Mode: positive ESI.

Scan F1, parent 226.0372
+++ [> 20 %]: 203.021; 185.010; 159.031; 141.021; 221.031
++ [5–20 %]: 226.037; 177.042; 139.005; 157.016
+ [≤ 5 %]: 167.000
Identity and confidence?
Reads as calcium adduct ion (CaC8H12NO4+). (p = 0.88). Eluted at 15.9 min.

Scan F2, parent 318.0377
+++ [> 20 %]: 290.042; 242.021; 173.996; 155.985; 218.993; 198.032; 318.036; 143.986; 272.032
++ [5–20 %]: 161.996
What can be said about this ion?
Reads as iron adduct ion (FeC11H18O7+). (p = 0.90). Eluted at 15.9 min.

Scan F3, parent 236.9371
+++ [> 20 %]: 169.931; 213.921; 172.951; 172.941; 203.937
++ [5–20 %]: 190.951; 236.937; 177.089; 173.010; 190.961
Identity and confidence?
Likely inorganic or metal-containing ion. (p = 0.80). Eluted at 15.7 min.

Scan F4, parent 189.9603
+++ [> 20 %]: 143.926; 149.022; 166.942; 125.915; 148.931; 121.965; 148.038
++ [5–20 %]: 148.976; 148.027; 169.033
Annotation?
Likely inorganic or metal-containing ion. (p = 0.80). Eluted at 15.8 min.

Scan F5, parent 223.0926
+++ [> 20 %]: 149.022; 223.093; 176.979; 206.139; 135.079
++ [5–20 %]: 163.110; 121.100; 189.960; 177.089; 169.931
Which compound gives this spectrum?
The ion is C10H16NaO4+. This ion alone may not settle the call. Eluted at 15.8 min.

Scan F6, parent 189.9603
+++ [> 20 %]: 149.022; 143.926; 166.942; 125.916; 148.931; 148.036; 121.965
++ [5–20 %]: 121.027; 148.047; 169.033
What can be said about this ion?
Likely inorganic or metal-containing ion. (p = 0.80). Eluted at 16.0 min.

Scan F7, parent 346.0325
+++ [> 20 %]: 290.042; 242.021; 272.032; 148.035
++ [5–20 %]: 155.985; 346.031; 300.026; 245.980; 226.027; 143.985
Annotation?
Reads as iron adduct ion (FeC12H18O8+). (p = 0.87). Eluted at 15.8 min.

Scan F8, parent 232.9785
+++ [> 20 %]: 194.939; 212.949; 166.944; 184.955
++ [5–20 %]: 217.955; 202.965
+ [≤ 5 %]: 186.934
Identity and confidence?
Likely inorganic or metal-containing ion. (p = 0.80). Eluted at 15.8 min.

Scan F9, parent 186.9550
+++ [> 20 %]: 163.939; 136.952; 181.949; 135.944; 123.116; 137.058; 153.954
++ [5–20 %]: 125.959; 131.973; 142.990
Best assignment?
Likely inorganic or metal-containing ion. (p = 0.80). Eluted at 15.7 min.

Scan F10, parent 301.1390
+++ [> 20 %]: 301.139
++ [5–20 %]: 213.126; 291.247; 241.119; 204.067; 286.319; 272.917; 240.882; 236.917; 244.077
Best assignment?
Best ion formula, uncertain: C16H22NaO4+. Eluted at 15.7 min.

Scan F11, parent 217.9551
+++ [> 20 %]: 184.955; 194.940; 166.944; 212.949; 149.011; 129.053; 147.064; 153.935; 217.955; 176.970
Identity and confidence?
Likely inorganic or metal-containing ion. (p = 0.80). Eluted at 16.0 min.

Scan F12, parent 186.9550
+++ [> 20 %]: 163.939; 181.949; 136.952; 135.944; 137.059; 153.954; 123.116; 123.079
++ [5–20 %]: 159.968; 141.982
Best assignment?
Likely inorganic or metal-containing ion. (p = 0.80). Eluted at 16.0 min.

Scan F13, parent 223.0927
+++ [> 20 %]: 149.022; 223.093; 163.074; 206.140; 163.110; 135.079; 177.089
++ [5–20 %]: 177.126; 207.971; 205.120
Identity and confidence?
The ion is C10H16NaO4+. This ion alone may not settle the call. Eluted at 15.7 min.

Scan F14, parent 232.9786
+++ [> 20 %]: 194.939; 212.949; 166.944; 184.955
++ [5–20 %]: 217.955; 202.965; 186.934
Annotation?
Likely inorganic or metal-containing ion. (p = 0.80). Eluted at 15.7 min.

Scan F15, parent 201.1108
+++ [> 20 %]: 129.054 [C6H9O3+ (C4H8O lost)]; 147.064 [C6H11O4+ (C4H6 lost)]; 201.110 [precursor]; 183.100 [C10H15O3+ (H2O lost)]
++ [5–20 %]: 155.973; 177.955; 131.973; 132.958; 123.079 [C8H11O+ (C2H6O3 lost)]; 135.944
Annotation?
Ion C10H17O4+, likely [M+H]+ of C10H16O4; structure open. (p = 0.86). Eluted at 15.7 min.

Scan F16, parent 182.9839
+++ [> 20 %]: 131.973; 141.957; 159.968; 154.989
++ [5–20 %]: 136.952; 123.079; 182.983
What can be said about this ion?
Likely inorganic or metal-containing ion. (p = 0.80). Eluted at 16.0 min.

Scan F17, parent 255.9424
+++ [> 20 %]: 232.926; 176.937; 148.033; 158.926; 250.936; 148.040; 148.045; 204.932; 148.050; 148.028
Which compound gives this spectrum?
Likely inorganic or metal-containing ion. (p = 0.80). Eluted at 15.9 min.

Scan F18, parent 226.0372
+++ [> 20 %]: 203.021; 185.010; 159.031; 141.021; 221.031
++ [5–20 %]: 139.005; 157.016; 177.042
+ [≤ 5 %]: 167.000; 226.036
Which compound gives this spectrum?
Reads as calcium adduct ion (CaC8H12NO4+). (p = 0.88). Eluted at 15.8 min.

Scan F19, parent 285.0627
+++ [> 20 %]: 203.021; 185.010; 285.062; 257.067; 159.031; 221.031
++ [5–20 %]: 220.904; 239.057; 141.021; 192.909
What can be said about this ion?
Likely metal adduct ion. (p = 0.62). Eluted at 15.9 min.

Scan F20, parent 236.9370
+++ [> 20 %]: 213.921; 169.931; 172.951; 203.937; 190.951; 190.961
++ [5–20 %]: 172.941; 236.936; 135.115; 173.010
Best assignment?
Likely inorganic or metal-containing ion. (p = 0.80). Eluted at 15.9 min.

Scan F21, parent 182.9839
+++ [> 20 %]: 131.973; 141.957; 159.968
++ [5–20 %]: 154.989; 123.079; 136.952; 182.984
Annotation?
Likely inorganic or metal-containing ion. (p = 0.80). Eluted at 15.9 min.

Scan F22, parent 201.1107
+++ [> 20 %]: 129.054 [C6H9O3+ (C4H8O lost)]; 147.064 [C6H11O4+ (C4H6 lost)]; 201.110 [precursor]
++ [5–20 %]: 183.100 [C10H15O3+ (H2O lost)]; 131.973; 155.973; 177.955; 123.079 [C8H11O+ (C2H6O3 lost)]; 132.957; 135.944
Best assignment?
Ion C10H17O4+, likely [M+H]+ of C10H16O4; structure open. (p = 0.85). Eluted at 15.9 min.

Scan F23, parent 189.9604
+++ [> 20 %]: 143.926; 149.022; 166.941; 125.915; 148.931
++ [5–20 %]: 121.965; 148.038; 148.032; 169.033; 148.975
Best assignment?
Likely inorganic or metal-containing ion. (p = 0.80). Eluted at 15.7 min.

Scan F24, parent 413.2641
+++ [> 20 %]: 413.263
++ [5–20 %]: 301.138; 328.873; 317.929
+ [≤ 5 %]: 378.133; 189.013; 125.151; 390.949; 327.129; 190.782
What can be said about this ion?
Tentatively Dioctyl Phthalate, CCCCCCCCOC(=O)c1ccccc1C(=O)OCCCCCCCC or a related isomer (C24H38O4, [M+Na]+). Eluted at 15.9 min.

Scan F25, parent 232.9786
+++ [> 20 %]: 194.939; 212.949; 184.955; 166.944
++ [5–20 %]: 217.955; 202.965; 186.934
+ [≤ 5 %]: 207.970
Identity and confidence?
Likely inorganic or metal-containing ion. (p = 0.80). Eluted at 15.9 min.

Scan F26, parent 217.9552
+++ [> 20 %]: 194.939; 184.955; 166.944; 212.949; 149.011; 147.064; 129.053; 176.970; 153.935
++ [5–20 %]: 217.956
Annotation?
Likely inorganic or metal-containing ion. (p = 0.80). Eluted at 15.8 min.

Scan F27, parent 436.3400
+++ [> 20 %]: 149.022 [C8H5O3+]
++ [5–20 %]: 167.032 [C8H7O4+]; 279.157 [C16H23O4+ (C10H23N lost)]; 301.978; 424.160; 281.799; 242.206
Annotation?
Ion C26H46NO4+, likely [M+NH4]+ of C26H42O4; structure open. Class: Benzene and substituted derivatives. (p = 0.81). Eluted at 15.8 min.
Candidates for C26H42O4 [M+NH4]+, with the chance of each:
  Dinonyl phthalate, CCCCCCCCCOC(=O)c1ccccc1C(=O)OCCCCCCCCC, p=10%
  dinonan-2-yl benzene-1,3-dicarboxylate, CCCCCCCC(C)OC(=O)c1cccc(C(=O)OC(C)CCCCCCC)c1, p=3%
  Di(2,6-dimethyl-4-heptyl) phthalate, CC(C)CC(CC(C)C)OC(=O)c1ccccc1C(=O)OC(CC(C)C)CC(C)C, p=3%
  none of these, p=84%

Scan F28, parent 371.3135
+++ [> 20 %]: 147.064 [C6H11O4+]; 129.053 [C6H9O3+]; 148.035
++ [5–20 %]: 285.007; 355.066; 148.025; 148.030; 148.052; 148.046; 148.041
Identity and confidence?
Likely Di(2-ethylhexyl) adipate, CCCCC(CC)COC(=O)CCCCC(=O)OCC(CC)CCCC (C22H42O4, [M+H]+). Class: Fatty Acyls. (p = 0.81). Eluted at 15.8 min.
Candidates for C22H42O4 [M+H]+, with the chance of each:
  Di(2-ethylhexyl) adipate, CCCCC(CC)COC(=O)CCCCC(=O)OCC(CC)CCCC, p=81%
  none of these, p=19%

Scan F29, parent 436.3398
+++ [> 20 %]: 149.022 [C8H5O3+]
++ [5–20 %]: 167.032 [C8H7O4+]; 279.156 [C16H23O4+ (C10H23N lost)]; 279.792; 351.191; 177.175; 182.920; 287.005; 292.803
+ [≤ 5 %]: 182.053
Annotation?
Ion C26H46NO4+, likely [M+NH4]+ of C26H42O4; structure open. Class: Benzene and substituted derivatives. A better scan would help confirm this. (p = 0.78). Eluted at 15.9 min.
Candidates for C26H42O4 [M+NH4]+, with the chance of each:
  Dinonyl phthalate, CCCCCCCCCOC(=O)c1ccccc1C(=O)OCCCCCCCCC, p=7%
  dinonan-2-yl benzene-1,3-dicarboxylate, CCCCCCCC(C)OC(=O)c1cccc(C(=O)OC(C)CCCCCCC)c1, p=3%
  none of these, p=90%

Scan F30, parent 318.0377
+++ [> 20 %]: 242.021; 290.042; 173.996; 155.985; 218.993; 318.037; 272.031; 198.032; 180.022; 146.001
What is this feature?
Reads as iron adduct ion (FeC11H18O7+). (p = 0.90). Eluted at 15.8 min.

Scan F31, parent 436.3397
+++ [> 20 %]: 149.022 [C8H5O3+]; 167.032 [C8H7O4+]
++ [5–20 %]: 428.398; 288.834; 284.241; 415.742; 245.763; 308.162; 327.110
Annotation?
Best ion formula, uncertain: C26H46NO4+. (p = 0.65). Eluted at 16.0 min.
Candidates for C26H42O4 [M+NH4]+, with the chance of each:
  Dinonyl phthalate, CCCCCCCCCOC(=O)c1ccccc1C(=O)OCCCCCCCCC, p=10%
  2-octadecoxycarbonylbenzoic acid, CCCCCCCCCCCCCCCCCCOC(=O)c1ccccc1C(=O)O, p=5%
  none of these, p=85%

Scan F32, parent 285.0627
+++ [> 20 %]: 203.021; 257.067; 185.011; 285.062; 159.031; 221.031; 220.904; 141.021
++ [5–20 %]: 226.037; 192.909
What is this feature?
Likely metal adduct ion. (p = 0.62). Eluted at 15.8 min.

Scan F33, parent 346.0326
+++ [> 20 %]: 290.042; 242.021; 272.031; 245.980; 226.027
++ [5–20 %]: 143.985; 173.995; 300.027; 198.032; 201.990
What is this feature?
Reads as iron adduct ion (FeC12H18O8+). (p = 0.87). Eluted at 15.9 min.

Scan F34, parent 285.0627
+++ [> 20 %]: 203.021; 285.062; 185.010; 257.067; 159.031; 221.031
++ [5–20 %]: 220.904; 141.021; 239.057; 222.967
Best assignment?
Likely metal adduct ion. (p = 0.62). Eluted at 16.0 min.

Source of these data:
Acquired on: Orbitrap Fusion
Preparation in this study: Positive mode LC-MS/MS on an Orbitrap Fusion; MS2 acquisition.
Method: positive mode, MS2, Orbitrap Fusion
Title: DOM Interlab-LCMS 2021 - lab20
MassIVE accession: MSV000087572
